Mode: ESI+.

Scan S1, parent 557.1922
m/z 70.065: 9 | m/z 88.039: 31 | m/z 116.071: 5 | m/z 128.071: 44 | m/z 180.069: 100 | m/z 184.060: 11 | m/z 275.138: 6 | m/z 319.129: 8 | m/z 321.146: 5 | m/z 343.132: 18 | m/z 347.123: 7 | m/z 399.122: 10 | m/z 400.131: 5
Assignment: By mass alone: 116.071 C5H10NO2+, 88.039 C3H6NO2+, 70.065 C4H8N+. No confident formula. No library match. Retention 187 s.

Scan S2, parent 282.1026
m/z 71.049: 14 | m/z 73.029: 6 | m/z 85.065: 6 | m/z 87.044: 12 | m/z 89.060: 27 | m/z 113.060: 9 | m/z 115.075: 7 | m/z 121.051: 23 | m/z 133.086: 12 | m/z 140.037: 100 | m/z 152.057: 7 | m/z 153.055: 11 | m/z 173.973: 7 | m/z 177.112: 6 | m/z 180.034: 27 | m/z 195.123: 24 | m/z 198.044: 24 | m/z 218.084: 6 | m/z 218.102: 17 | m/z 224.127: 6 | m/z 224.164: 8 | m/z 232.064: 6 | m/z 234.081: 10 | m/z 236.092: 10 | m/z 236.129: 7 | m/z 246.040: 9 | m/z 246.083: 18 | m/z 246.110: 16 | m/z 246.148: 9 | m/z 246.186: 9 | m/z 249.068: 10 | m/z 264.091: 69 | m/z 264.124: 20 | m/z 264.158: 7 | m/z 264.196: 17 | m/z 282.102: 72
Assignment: C11H16N5O2S+; most likely C11H15N5O2S as [M+H]+. No structure assigned. Retention 190 s.
Peak assignments: 282.102: C11H16N5O2S+ precursor; 264.091: C11H14N5OS+ loss of H2O; 249.068: C10H11N5OS+•; 234.081: C10H12N5S+ loss of CH4O2; 232.064: C10H10N5S+ loss of CH6O2; 198.044: C6H8N5OS+ loss of C5H8O; 180.034: C6H6N5S+ loss of C5H10O2; 152.057: C5H6N5O+ loss of C6H10OS; 121.051: C5H5N4+ loss of C6H11NO2S; 115.075: C6H11O2+ loss of C5H5N5S; 113.060: C6H9O2+ loss of C5H7N5S; 87.044: C4H7O2+ loss of C7H9N5S; 85.065: C5H9O+ loss of C6H7N5OS; 73.029: C3H5O2+; 71.049: C4H7O+
Candidates for C11H15N5O2S [M+H]+, with the chance of each: CC(=CCNc1nc(S(C)=O)nc2nc[nH]c12)CO (in silico) 0.16; none of these 0.84

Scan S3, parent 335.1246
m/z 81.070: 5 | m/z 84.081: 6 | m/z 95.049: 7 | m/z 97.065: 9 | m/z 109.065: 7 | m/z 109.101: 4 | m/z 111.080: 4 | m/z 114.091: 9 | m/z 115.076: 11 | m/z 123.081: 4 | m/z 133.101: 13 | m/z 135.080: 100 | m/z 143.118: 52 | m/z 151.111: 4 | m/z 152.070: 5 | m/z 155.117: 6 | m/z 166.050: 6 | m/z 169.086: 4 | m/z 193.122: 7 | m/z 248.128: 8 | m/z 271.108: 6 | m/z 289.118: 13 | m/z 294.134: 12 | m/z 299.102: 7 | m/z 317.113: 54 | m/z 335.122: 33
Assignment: C16H19N2O6+; most likely C16H18N2O6 as [M+H]+. No structure assigned. Retention 202 s.
Peak assignments: 335.122: C16H19N2O6+ precursor; 317.113: C16H17N2O5+ loss of H2O; 299.102: C16H15N2O4+ loss of 2 H2O; 289.118: C15H17N2O4+ loss of CH2O2; 271.108: C15H15N2O3+ loss of CH2O2 + H2O; 248.128: C14H18NO3+ loss of C2HNO3; 193.122: C12H17O2+ loss of C4H2N2O4; 169.086: C9H13O3+ loss of C7H6N2O3; 166.050: C8H8NO3+ loss of C8H11NO3; 155.117: C8H15N2O+ loss of C8H4O5; 152.070: C8H10NO2+ loss of C8H9NO4; 151.111: C10H15O+ loss of C6H4N2O5; 135.080: C9H11O+; 133.101: C10H13+; 123.081: C8H11O+; 115.076: C6H11O2+; 114.091: C6H12NO+; 111.080: C7H11O+; 109.101: C8H13+; 109.065: C7H9O+; 97.065: C6H9O+; 95.049: C6H7O+; 84.081: C5H10N+; 81.070: C6H9+

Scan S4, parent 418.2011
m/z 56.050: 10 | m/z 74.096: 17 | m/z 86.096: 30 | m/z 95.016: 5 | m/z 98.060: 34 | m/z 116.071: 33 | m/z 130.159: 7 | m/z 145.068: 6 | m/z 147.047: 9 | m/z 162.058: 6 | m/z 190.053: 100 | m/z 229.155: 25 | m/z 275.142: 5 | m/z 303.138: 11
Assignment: C18H32N3O6S+; most likely C18H31N3O6S as [M+H]+. No structure assigned. Retention 206 s.
Peak assignments: 303.138: C13H23N2O4S+ loss of C5H9NO2; 275.142: C12H23N2O3S+ loss of C6H9NO3; 229.155: C11H21N2O3+ loss of C7H11NO3S; 190.053: C7H12NO3S+; 162.058: C6H12NO2S+; 147.047: C6H11O2S+; 145.068: C7H13OS+; 130.159: C8H20N+; 116.071: C5H10NO2+; 98.060: C5H8NO+; 95.016: C2H7O2S+; 86.096: C5H12N+; 74.096: C4H12N+; 56.050: C3H6N+
Candidates for C18H31N3O6S [M+H]+, with the chance of each: CCC(C)C(NC(=O)C(CCS(C)=O)NC(C)=O)C(=O)N1CCCC1C(=O)O (in silico) 0.06; CC(=O)NC(CCS(C)=O)C(=O)NC(CC(C)C)C(=O)N1CCCC1C(=O)O (in silico) 0.04; none of these 0.90

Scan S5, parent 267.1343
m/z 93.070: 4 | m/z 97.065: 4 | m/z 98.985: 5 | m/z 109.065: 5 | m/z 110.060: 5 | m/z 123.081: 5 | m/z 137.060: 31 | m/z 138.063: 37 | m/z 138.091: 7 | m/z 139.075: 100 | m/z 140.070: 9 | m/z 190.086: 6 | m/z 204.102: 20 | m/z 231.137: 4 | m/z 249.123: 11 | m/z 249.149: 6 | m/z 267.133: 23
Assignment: Best ion formula, uncertain: C13H19N2O4+. Retention 212 s.
Peak assignments: 267.133: C13H19N2O4+ precursor; 249.123: C13H17N2O3+ loss of H2O; 204.102: C12H14NO2+ loss of CH5NO2; 190.086: C11H12NO2+ loss of C2H7NO2; 139.075: C8H11O2+ loss of C5H8N2O2; 138.091: C8H12NO+ loss of C5H7NO3; 137.060: C8H9O2+ loss of C5H10N2O2; 123.081: C8H11O+ loss of C5H8N2O3; 110.060: C6H8NO+ loss of C7H11NO3; 109.065: C7H9O+ loss of C6H10N2O3; 97.065: C6H9O+ loss of C7H10N2O3; 93.070: C7H9+ loss of C6H10N2O4

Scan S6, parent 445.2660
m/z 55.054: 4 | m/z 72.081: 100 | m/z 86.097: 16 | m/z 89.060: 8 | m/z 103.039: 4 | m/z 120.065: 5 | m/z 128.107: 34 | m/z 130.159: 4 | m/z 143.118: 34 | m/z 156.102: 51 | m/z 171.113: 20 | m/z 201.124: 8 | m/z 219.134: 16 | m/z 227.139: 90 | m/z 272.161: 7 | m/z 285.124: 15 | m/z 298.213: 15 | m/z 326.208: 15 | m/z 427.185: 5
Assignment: C20H37N4O7+; most likely C20H36N4O7 as [M+H]+. No structure assigned. Likely class: Carboxylic acids and derivatives. Retention 220 s.
Peak assignments: 326.208: C16H28N3O4+ loss of C4H9NO3; 298.213: C15H28N3O3+ loss of C5H9NO4; 272.161: C12H22N3O4+ loss of C8H15NO3; 227.139: C11H19N2O3+; 219.134: C9H19N2O4+; 201.124: C9H17N2O3+; 171.113: C8H15N2O2+; 156.102: C8H14NO2+; 143.118: C7H15N2O+; 130.159: C8H20N+; 128.107: C7H14NO+; 120.065: C4H10NO3+; 103.039: C4H7O3+; 89.060: C4H9O2+; 86.097: C5H12N+; 72.081: C4H10N+; 55.054: C4H7+
Candidates for C20H36N4O7 [M+H]+, with the chance of each: CCC(C)C(NC(C)=O)C(=O)NC(C)C(=O)NC(C(=O)NC(C(=O)O)C(C)O)C(C)C (in silico) 0.11; none of these 0.89

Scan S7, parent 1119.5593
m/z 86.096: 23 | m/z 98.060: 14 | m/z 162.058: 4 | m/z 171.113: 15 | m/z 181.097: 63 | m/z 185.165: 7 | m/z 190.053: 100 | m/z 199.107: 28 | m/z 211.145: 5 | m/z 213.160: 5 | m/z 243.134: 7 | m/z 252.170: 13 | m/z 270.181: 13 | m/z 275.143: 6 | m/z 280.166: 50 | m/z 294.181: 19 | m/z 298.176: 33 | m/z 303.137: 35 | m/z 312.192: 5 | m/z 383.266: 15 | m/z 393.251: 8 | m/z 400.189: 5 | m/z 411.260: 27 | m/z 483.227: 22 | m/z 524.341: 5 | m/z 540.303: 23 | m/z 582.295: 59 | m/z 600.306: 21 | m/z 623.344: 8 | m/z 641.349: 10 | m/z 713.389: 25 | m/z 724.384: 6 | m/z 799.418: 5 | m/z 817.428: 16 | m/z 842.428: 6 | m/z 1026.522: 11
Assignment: By mass alone: 98.060 C5H8NO+, 86.096 C5H12N+. Often a marker: 86.096 (leucine or isoleucine immonium); isomers are possible. No confident formula. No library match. Retention 232 s.

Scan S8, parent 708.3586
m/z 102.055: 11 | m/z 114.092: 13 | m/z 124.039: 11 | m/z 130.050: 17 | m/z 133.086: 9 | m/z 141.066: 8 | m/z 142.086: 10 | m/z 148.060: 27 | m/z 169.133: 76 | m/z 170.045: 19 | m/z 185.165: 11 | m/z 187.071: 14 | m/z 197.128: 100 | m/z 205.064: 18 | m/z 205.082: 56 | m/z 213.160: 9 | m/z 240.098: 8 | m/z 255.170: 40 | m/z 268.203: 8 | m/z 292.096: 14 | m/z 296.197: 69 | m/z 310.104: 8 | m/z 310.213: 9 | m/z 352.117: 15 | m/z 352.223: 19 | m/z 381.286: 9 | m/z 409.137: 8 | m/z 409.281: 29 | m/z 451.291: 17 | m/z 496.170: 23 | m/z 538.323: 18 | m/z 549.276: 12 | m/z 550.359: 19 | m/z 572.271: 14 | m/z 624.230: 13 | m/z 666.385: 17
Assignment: By mass alone: 141.066 C6H9N2O2+, 130.050 C5H8NO3+, 114.092 C6H12NO+, 102.055 C4H8NO2+. No confident formula. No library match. Retention 264 s.

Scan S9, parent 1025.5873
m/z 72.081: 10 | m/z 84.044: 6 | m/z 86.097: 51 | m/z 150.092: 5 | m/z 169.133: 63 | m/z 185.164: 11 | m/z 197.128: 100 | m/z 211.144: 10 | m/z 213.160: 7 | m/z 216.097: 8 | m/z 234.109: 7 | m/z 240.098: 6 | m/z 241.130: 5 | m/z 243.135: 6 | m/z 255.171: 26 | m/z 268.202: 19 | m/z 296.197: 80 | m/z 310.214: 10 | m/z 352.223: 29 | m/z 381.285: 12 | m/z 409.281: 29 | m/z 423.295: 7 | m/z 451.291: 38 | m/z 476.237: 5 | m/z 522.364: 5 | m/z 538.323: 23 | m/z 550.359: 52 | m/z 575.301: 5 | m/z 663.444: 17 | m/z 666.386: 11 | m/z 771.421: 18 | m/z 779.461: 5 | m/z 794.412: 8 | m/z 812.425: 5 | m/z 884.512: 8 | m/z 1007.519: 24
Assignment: By mass alone: 150.092 C9H12NO+, 86.097 C5H12N+, 84.044 C4H6NO+, 72.081 C4H10N+. Often a marker: 86.097 (leucine or isoleucine immonium); isomers are possible. No confident formula. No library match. Retention 273 s.

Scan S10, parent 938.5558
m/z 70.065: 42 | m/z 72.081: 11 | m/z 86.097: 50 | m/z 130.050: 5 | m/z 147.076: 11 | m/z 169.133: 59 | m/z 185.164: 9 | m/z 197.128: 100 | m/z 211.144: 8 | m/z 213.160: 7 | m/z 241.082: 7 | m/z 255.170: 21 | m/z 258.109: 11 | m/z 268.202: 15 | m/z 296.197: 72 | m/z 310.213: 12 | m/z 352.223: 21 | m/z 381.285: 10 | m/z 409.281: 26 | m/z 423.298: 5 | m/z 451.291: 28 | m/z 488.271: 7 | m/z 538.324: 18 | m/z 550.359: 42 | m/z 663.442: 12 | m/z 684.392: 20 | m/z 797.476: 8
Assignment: By mass alone: 147.076 C5H11N2O3+, 130.050 C5H8NO3+, 86.097 C5H12N+, 72.081 C4H10N+, 70.065 C4H8N+. Often a marker: 86.097 (leucine or isoleucine immonium), 70.065 (proline immonium); isomers are possible. No confident formula. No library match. Retention 276 s.

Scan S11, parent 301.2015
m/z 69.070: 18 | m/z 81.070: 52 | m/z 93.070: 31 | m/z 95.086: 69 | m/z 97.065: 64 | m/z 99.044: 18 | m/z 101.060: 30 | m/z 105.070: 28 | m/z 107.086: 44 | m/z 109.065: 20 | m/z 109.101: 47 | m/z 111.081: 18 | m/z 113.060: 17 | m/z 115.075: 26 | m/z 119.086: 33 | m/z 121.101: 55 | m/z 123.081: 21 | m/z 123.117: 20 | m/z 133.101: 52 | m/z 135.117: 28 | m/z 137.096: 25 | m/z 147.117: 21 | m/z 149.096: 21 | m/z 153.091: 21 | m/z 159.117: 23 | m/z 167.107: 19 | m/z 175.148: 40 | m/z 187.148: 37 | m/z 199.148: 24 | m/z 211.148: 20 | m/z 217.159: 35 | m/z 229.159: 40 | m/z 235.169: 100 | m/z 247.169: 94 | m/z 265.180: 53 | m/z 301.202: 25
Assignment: Best ion formula, uncertain: C16H29O5+. Retention 291 s.
Peak assignments: 301.202: C16H29O5+ precursor; 265.180: C16H25O3+ loss of 2 H2O; 247.169: C16H23O2+ loss of 3 H2O; 235.169: C15H23O2+ loss of CH6O3; 229.159: C16H21O+ loss of H8O4; 217.159: C15H21O+ loss of CH8O4; 211.148: C16H19+ loss of H10O5; 199.148: C15H19+ loss of CH10O5; 187.148: C14H19+ loss of C2H10O5; 175.148: C13H19+ loss of C3H10O5; 167.107: C10H15O2+ loss of C6H14O3; 159.117: C12H15+ loss of C4H14O5; 153.091: C9H13O2+ loss of C7H16O3; 149.096: C10H13O+ loss of C6H16O4; 147.117: C11H15+ loss of C5H14O5; 137.096: C9H13O+ loss of C7H16O4; 135.117: C10H15+ loss of C6H14O5; 133.101: C10H13+ loss of C6H16O5; 123.117: C9H15+ loss of C7H14O5; 123.081: C8H11O+ loss of C8H18O4; 121.101: C9H13+ loss of C7H16O5; 119.086: C9H11+ loss of C7H18O5; 115.075: C6H11O2+ loss of C10H18O3; 113.060: C6H9O2+ loss of C10H20O3; 111.081: C7H11O+ loss of C9H18O4; 109.101: C8H13+ loss of C8H16O5; 109.065: C7H9O+ loss of C9H20O4; 107.086: C8H11+ loss of C8H18O5; 105.070: C8H9+ loss of C8H20O5; 101.060: C5H9O2+; 99.044: C5H7O2+; 97.065: C6H9O+; 95.086: C7H11+; 93.070: C7H9+; 81.070: C6H9+; 69.070: C5H9+
Candidates for C16H28O5 [M+H]+, with the chance of each: Berkeleylactone F, CC1OC(=O)C=CC(O)C(O)CCCCCCCCC1O 0.15; none of these 0.85

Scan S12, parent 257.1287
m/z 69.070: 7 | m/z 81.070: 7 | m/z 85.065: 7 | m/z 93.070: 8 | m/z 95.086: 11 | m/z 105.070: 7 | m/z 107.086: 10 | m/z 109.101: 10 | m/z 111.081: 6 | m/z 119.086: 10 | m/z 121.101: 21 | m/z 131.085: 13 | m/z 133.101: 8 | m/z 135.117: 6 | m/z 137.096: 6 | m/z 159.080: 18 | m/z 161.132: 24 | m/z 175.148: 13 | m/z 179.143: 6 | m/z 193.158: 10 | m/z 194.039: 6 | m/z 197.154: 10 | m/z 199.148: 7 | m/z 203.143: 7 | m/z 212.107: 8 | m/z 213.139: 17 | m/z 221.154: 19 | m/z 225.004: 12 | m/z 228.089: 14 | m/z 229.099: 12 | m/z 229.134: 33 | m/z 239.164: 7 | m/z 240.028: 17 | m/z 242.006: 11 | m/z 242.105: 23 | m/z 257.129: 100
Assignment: Best ion formula, uncertain: C15H17N2O2+. Retention 319 s.
Peak assignments: 257.129: C15H17N2O2+ precursor; 242.105: C14H14N2O2+•; 229.134: C14H17N2O+ loss of CO; 229.099: C13H13N2O2+ loss of C2H4; 228.089: C13H12N2O2+•; 213.139: C14H17N2+ loss of CO2; 212.107: C14H14NO+ loss of CH3NO; 161.132: C12H17+ loss of C3N2O2; 159.080: C11H11O+ loss of C4H6N2O; 137.096: C9H13O+ loss of C6H4N2O; 133.101: C10H13+ loss of C5H4N2O2; 131.085: C10H11+ loss of C5H6N2O2; 121.101: C9H13+ loss of C6H4N2O2; 119.086: C9H11+ loss of C6H6N2O2; 111.081: C7H11O+ loss of C8H6N2O; 109.101: C8H13+ loss of C7H4N2O2; 107.086: C8H11+ loss of C7H6N2O2; 105.070: C8H9+ loss of C7H8N2O2; 95.086: C7H11+ loss of C8H6N2O2; 93.070: C7H9+ loss of C8H8N2O2; 85.065: C5H9O+ loss of C10H8N2O; 81.070: C6H9+ loss of C9H8N2O2; 69.070: C5H9+ loss of C10H8N2O2

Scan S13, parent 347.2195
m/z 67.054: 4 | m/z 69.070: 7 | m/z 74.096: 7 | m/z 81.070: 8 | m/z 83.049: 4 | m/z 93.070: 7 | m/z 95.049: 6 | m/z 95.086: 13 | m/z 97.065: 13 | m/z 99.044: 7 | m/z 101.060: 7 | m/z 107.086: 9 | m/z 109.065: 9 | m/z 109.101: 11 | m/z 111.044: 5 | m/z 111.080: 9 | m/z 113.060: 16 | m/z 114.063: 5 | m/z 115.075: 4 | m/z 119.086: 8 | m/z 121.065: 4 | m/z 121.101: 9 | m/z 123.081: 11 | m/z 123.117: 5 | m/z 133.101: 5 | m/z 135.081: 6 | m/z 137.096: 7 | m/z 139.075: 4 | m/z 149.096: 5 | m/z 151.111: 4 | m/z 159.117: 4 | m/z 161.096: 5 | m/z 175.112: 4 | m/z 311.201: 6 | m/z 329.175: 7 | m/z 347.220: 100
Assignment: Best ion formula, uncertain: C19H32NaO4+. Another ion of the same compound would help confirm this. Retention 372 s.
Peak assignments: 347.220: C19H32NaO4+ precursor; 175.112: C12H15O+ loss of C7H17NaO3; 161.096: C11H13O+ loss of C8H19NaO3; 159.117: C12H15+ loss of C7H17NaO4; 151.111: C10H15O+ loss of C9H17NaO3; 149.096: C10H13O+ loss of C9H19NaO3; 139.075: C8H11O2+; 137.096: C9H13O+; 135.081: C9H11O+; 133.101: C10H13+; 123.117: C9H15+; 123.081: C8H11O+; 121.101: C9H13+; 121.065: C8H9O+; 119.086: C9H11+; 115.075: C6H11O2+; 113.060: C6H9O2+; 111.080: C7H11O+; 111.044: C6H7O2+; 109.101: C8H13+; 109.065: C7H9O+; 107.086: C8H11+; 101.060: C5H9O2+; 99.044: C5H7O2+; 97.065: C6H9O+; 95.086: C7H11+; 95.049: C6H7O+; 93.070: C7H9+; 83.049: C5H7O+; 81.070: C6H9+; 69.070: C5H9+; 67.054: C5H7+

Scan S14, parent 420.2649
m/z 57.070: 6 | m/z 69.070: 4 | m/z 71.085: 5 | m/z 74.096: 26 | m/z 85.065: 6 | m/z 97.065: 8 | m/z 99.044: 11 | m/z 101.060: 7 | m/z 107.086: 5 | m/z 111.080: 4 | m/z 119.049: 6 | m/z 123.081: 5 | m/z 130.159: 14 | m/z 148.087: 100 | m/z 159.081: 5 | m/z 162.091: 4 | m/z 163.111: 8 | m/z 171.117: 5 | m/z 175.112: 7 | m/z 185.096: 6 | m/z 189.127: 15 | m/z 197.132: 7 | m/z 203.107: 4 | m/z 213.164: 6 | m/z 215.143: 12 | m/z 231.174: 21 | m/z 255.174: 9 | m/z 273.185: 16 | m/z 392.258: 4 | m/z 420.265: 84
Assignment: Formula candidates: C26H34N3O2+ 0.53. Top candidate: [M+H]+ of C26H33N3O2. Assuming C26H34N3O2+: assigned ions: 273.185 C18H25O2+, 255.174 C18H23O+, 231.174 C16H23O+, 215.143 C15H19O+, 213.164 C16H21+, 203.107 C13H15O2+, 197.132 C15H17+, 189.127 C13H17O+, 185.096 C13H13O+, 175.112 C12H15O+, 171.117 C13H15+, 163.111 C11H15O+, 162.091 C10H12NO+, 159.081 C11H11O+, 148.087 C8H10N3+, 130.159 C8H20N+, 123.081 C8H11O+, 119.049 C8H7O+, 111.080 C7H11O+, 107.086 C8H11+, 101.060 C5H9O2+, 99.044 C5H7O2+, 97.065 C6H9O+, 85.065 C5H9O+, 74.096 C4H12N+, 71.085 C5H11+, 69.070 C5H9+, 57.070 C4H9+. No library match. Retention 435 s.

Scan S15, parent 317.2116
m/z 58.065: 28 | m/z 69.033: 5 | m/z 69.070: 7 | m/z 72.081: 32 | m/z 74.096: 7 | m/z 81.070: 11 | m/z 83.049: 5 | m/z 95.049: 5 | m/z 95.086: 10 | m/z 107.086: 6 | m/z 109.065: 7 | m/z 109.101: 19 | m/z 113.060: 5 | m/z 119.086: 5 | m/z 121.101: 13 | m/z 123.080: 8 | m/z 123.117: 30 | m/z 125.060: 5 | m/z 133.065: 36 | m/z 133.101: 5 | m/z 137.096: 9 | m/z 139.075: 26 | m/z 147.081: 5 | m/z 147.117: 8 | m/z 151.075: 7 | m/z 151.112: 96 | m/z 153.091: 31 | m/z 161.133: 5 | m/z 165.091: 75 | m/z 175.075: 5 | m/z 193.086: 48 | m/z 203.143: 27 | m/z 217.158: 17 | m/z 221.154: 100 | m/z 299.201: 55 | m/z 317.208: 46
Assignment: C20H29O3+; most likely C20H28O3 as [M+H]+. No structure assigned. Retention 458 s.
Peak assignments: 317.208: C20H29O3+ precursor; 299.201: C20H27O2+ loss of H2O; 221.154: C14H21O2+ loss of C6H8O; 217.158: C15H21O+ loss of C5H8O2; 203.143: C14H19O+ loss of C6H10O2; 193.086: C11H13O3+ loss of C9H16; 175.075: C11H11O2+ loss of C9H18O; 165.091: C10H13O2+ loss of C10H16O; 161.133: C12H17+ loss of C8H12O3; 153.091: C9H13O2+ loss of C11H16O; 151.112: C10H15O+ loss of C10H14O2; 151.075: C9H11O2+ loss of C11H18O; 147.117: C11H15+ loss of C9H14O3; 147.081: C10H11O+ loss of C10H18O2; 139.075: C8H11O2+ loss of C12H18O; 137.096: C9H13O+ loss of C11H16O2; 133.101: C10H13+ loss of C10H16O3; 133.065: C9H9O+ loss of C11H20O2; 125.060: C7H9O2+ loss of C13H20O; 123.117: C9H15+ loss of C11H14O3; 123.080: C8H11O+ loss of C12H18O2; 121.101: C9H13+ loss of C11H16O3; 119.086: C9H11+ loss of C11H18O3; 113.060: C6H9O2+; 109.101: C8H13+; 109.065: C7H9O+; 107.086: C8H11+; 95.086: C7H11+; 95.049: C6H7O+; 83.049: C5H7O+; 81.070: C6H9+; 69.070: C5H9+; 69.033: C4H5O+
Candidates for C20H28O3 [M+H]+, with the chance of each: CC(C=CC=C(C)CC(=O)C1=C(C)CCCC1(C)C)=CC(=O)O 0.16; CC1=CC(=O)C2C(C)(C)CCCC2(C)C12CCC1(C=COC1)O2 0.07; none of these 0.77

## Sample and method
Study organism: Cyanobacteria
MS platform: Q Exactive
Study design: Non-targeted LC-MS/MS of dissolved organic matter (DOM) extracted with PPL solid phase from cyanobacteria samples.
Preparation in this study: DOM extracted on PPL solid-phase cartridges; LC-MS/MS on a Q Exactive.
Extract: PPL solid phase extraction
Material: dissolved organic matter PPL extract
Study: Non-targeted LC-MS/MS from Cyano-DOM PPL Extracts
